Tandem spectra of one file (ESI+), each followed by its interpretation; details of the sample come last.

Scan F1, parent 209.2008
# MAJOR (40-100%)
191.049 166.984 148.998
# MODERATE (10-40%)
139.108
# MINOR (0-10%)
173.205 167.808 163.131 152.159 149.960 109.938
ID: Ion formula C13H25N2+; adduct and structure open. A better scan would help confirm this. Much of the strong signal is not assigned to this ion. It comes off at 84.3 min.

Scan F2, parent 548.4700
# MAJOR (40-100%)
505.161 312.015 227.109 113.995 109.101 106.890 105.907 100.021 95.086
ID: Ion formula probably C34H62NO4+. A better scan would help confirm this. It comes off at 84.9 min.

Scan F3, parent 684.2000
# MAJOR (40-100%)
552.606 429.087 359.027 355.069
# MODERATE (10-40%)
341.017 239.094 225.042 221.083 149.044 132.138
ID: Likely siloxane background ion. Confidence 0.95. It comes off at 85.4 min.

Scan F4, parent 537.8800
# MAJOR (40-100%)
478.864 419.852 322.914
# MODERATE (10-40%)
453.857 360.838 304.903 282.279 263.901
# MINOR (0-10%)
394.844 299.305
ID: Likely inorganic or metal-containing ion. Confidence 0.80. It comes off at 84.4 min.

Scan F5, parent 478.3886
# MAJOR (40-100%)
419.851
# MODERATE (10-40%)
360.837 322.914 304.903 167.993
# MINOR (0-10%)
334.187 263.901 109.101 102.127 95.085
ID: Ion formula probably C29H52NO4+. Another ion of the same compound would help confirm this. Much of the strong signal is not assigned to this ion. It comes off at 84.9 min.

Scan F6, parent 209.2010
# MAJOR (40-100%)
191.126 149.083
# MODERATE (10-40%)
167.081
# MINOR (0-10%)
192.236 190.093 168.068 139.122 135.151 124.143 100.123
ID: Ion formula C13H25N2+; adduct and structure open. A better scan would help confirm this. Much of the strong signal is not assigned to this ion. It comes off at 85.4 min.

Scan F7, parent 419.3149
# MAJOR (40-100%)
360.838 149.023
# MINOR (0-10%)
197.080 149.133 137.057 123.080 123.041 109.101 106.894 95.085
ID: Ion C26H43O4+, likely [M+H]+ of C26H42O4; structure open. Much of the strong signal is not assigned to this ion. It comes off at 84.8 min.

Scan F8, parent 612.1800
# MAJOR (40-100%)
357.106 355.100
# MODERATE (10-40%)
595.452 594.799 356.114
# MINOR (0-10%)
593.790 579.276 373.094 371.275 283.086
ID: Likely siloxane background ion. A better scan would help confirm this. Confidence 0.92. It comes off at 84.7 min.

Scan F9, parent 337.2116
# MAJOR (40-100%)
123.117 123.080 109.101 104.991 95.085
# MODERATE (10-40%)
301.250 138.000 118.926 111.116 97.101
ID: Small ions: 123.117 C9H15+, 111.116 C8H15+, 109.101 C8H13+, 97.101 C7H13+, 95.085 C7H11+. It comes off at 84.1 min.

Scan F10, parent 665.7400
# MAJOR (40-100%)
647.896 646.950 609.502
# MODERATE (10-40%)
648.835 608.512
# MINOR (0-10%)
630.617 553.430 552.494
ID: Likely inorganic or metal-containing ion. A better scan would help confirm this. Confidence 0.72. It comes off at 84.7 min.

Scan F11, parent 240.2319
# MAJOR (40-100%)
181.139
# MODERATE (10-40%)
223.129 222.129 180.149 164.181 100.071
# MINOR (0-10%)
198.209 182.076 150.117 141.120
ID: Ion formula probably C15H30NO+. A better scan would help confirm this. Much of the strong signal is not assigned to this ion. It comes off at 84.4 min.

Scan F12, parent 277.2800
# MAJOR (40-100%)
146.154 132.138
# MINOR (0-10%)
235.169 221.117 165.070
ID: No confident match or formula. It comes off at 84.0 min.

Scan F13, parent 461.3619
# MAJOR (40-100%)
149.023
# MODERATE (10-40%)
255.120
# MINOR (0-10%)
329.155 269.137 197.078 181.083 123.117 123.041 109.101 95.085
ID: Ion C29H49O4+, likely [M+H]+ of C29H48O4; structure open. Class: Benzene and substituted derivatives. A better scan would help confirm this. Confidence 0.89. It comes off at 84.8 min.
Peak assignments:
- 149.023 C8H5O3+
- 123.117 C9H15+
- 109.101 C8H13+
- 95.085 C7H11+
Ranked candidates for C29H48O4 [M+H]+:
- 1-O-decyl 2-O-undecyl benzene-1,2-dicarboxylate, CCCCCCCCCCCOC(=O)c1ccccc1C(=O)OCCCCCCCCCC 19%
- 2-henicosoxycarbonylbenzoic acid, CCCCCCCCCCCCCCCCCCCCCOC(=O)c1ccccc1C(=O)O 9%
- something else 72%

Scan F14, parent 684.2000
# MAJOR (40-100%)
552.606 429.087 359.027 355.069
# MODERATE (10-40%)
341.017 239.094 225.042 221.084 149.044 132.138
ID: Likely siloxane background ion. Confidence 0.95. It comes off at 84.3 min.

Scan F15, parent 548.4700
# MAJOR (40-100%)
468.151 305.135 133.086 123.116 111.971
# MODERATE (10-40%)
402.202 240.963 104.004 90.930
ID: Ion formula probably C34H62NO4+. A better scan would help confirm this. It comes off at 83.9 min.

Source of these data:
Source: Homo sapiens
Acquired on: LTQ Orbitrap Velos
Study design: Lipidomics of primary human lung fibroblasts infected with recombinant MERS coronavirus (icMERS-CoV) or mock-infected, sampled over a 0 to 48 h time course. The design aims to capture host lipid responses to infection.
Run details: time: 24 h; method: lipidomics LC-MS/MS, HSST3 column, positive mode; material: primary lung fibroblasts; treatment: icMERS-CoV infection
Study: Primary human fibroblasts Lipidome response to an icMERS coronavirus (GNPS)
